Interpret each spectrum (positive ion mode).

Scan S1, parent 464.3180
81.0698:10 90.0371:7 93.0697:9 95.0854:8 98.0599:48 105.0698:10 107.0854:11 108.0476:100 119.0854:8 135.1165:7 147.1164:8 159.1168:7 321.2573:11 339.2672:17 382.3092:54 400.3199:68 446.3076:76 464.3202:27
Tentative composition C27H46NO3S+. Confidence 0.80. Observed at 361 s.
Fragment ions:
  464.3202 C27H46NO3S+ precursor
  446.3076 C27H44NO2S+
  400.3199 C26H42NO2+
  382.3092 C26H40NO+
  339.2672 C24H35O+
  321.2573 C24H33+
  159.1168 C12H15+
  147.1164 C11H15+
  135.1165 C10H15+
  119.0854 C9H11+
  108.0476 C3H10NOS+
  107.0854 C8H11+
  105.0698 C8H9+
  98.0599 C5H8NO+
  95.0854 C7H11+
  93.0697 C7H9+
  90.0371 C3H8NS+
  81.0698 C6H9+

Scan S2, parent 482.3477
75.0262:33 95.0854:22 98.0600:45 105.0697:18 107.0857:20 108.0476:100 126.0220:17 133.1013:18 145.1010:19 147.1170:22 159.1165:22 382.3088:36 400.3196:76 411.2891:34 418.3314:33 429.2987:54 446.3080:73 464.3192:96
Tentative composition C27H48NO6+. This scan alone may not settle the call. Confidence 0.89. Observed at 360 s.
Fragment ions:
  429.2987 C27H41O4+
  418.3314 C26H44NO3+
  411.2891 C27H39O3+
  400.3196 C26H42NO2+
  382.3088 C26H40NO+
  159.1165 C12H15+
  147.1170 C11H15+
  145.1010 C11H13+
  133.1013 C10H13+
  107.0857 C8H11+
  105.0697 C8H9+
  95.0854 C7H11+

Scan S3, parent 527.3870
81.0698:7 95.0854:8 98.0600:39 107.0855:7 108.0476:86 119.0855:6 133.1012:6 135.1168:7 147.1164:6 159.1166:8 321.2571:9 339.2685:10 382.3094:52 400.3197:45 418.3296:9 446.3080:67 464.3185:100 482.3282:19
Tentative composition C29H55N2O4S+. Likely class: Steroids and steroid derivatives. This scan alone may not settle the call. Confidence 0.75. Observed at 361 s.
Fragment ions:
  482.3282 C27H48NO4S+
  464.3185 C27H46NO3S+
  446.3080 C27H44NO2S+
  400.3197 C26H42NO2+
  382.3094 C26H40NO+
  321.2571 C16H37N2O2S+
  159.1166 C12H15+
  147.1164 C11H15+
  135.1168 C10H15+
  133.1012 C10H13+
  119.0855 C9H11+
  108.0476 C3H10NOS+
  107.0855 C8H11+
  98.0600 C5H8NO+
  95.0854 C7H11+
  81.0698 C6H9+

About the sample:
Organism: Mus musculus
Mass spectrometer: Q Exactive
Preparation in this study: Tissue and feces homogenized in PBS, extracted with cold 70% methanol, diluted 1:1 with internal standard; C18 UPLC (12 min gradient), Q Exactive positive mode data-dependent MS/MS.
Material: ileum
Extract: 70% methanol
Dataset: BAAT knockout mouse metabolome
